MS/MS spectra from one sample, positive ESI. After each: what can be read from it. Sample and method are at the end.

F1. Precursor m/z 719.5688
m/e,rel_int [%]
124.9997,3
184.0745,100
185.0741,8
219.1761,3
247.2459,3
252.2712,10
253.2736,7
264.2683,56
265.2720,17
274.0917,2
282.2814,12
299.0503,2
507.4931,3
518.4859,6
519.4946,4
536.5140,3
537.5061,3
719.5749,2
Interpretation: Ion C39H80N2O7P+, likely [M+H]+ of C39H79N2O7P; structure open. This scan alone may not settle the call. (p = 0.83). Retention 9.4 min.
Peaks: 719.5749 = C39H80N2O7P+ precursor; 519.4946 = C38H63+; 264.2683 = C18H34N+; 184.0745 = C5H15NO4P+

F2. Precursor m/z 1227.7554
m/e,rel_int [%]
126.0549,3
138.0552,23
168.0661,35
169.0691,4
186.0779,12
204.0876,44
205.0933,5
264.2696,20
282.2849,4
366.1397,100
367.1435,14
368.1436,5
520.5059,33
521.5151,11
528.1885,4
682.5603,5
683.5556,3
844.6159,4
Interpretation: Tentatively CCCCCCCCCCCCCC=CC(O)C(COC1OC(CO)C(OC2OC(CO)C(OC3OC(CO)C(O)C(O)C3NC(C)=O)C(OC3OC(CO)C(O)C(O)C3O)C2O)C(O)C1O)NC(=O)CCCCCCCCCCCCCCC or a related isomer (C60H110N2O23, [M+H]+). (p = 0.52). Retention 8.9 min.
Peaks: 844.6159 = C46H86NO12+; 366.1397 = C14H24NO10+; 264.2696 = C18H34N+; 204.0876 = C8H14NO5+; 186.0779 = C11H10N2O+•; 168.0661 = C8H10NO3+; 138.0552 = C7H8NO2+

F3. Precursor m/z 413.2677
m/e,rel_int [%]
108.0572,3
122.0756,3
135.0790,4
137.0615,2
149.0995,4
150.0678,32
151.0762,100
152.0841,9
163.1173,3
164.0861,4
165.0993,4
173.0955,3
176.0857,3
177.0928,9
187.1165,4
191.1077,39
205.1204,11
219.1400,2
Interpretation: Best ion formula, uncertain: C26H37O4+. (p = 0.86). Retention 10.0 min.
Peaks: 191.1077 = C12H15O2+; 151.0762 = C9H11O2+; 150.0678 = C9H10O2+•

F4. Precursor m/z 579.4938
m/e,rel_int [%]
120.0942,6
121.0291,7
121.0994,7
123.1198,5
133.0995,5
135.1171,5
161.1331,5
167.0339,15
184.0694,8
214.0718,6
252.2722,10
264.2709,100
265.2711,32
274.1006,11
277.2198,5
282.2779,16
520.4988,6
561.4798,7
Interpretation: Small ions: 161.1331 C12H17+, 135.1171 C10H15+. Formula: undetermined. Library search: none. Retention 9.4 min.

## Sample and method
Species: Homo sapiens
MS platform: maXis
Sample metadata: material: plasma
Project: S aureus infection biomarkers
